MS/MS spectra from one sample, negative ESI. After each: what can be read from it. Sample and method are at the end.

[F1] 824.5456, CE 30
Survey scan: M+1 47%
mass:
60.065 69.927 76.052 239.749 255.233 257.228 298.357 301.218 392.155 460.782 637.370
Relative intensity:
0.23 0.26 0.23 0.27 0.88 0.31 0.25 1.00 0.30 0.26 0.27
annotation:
- - - - [C16H31O2-] - - - - - -
-> Tentatively the lipid PC 36:5 (C44H78NO8P, [M+HCOO]-). tR 10.4 min.

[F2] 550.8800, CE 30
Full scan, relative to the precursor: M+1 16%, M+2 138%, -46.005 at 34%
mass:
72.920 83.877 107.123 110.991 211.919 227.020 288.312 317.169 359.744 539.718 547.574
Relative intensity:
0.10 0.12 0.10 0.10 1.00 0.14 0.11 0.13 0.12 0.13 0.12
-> Likely inorganic or metal-containing ion. tR 10.3 min.

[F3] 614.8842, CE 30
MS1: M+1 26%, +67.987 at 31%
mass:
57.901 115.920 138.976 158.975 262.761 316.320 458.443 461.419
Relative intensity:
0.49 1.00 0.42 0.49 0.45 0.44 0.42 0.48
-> Likely inorganic or metal-containing ion. tR 10.4 min.

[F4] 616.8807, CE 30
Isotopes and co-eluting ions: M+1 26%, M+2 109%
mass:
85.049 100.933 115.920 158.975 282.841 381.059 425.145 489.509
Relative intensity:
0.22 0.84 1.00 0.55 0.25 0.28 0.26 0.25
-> Likely inorganic or metal-containing ion. tR 10.3 min.

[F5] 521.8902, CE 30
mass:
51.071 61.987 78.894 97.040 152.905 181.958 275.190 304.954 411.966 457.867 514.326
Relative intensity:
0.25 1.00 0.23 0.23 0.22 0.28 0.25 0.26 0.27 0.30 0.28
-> Likely inorganic or metal-containing ion. tR 10.3 min.

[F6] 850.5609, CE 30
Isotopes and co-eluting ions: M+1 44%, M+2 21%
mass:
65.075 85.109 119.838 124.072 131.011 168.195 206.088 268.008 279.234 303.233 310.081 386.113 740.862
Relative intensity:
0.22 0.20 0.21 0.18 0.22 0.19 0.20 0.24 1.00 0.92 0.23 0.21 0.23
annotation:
- - - - [CH8O5P-] - - - - [C20H31O2-] - [C17H23O8P-•] -
-> Probably PC 38:6, C46H80NO8P, as [M+HCOO]-. tR 10.3 min.

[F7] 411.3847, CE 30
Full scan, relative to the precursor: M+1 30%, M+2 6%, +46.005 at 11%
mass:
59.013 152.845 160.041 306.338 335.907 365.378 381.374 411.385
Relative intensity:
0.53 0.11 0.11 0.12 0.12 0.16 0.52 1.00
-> Ion formula probably C26H51O3-. A better scan would help confirm this. tR 10.3 min.

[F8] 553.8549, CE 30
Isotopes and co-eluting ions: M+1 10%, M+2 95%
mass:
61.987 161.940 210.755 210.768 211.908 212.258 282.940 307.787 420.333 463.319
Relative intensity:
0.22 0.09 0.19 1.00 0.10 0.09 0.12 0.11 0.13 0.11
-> Likely inorganic or metal-containing ion. tR 10.3 min.

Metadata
Instrument: Thermo Q Exactive HF-X Orbitrap
Method: reversed phase C30, polarity switching
Run type: pooled QC
Run details: chromatography: Reversed phase; Thermo Accucore C30 (150 x 2.1 mm, 2.6 µm); material: Blood (plasma); sample source: Plasma VLDL Fraction
Data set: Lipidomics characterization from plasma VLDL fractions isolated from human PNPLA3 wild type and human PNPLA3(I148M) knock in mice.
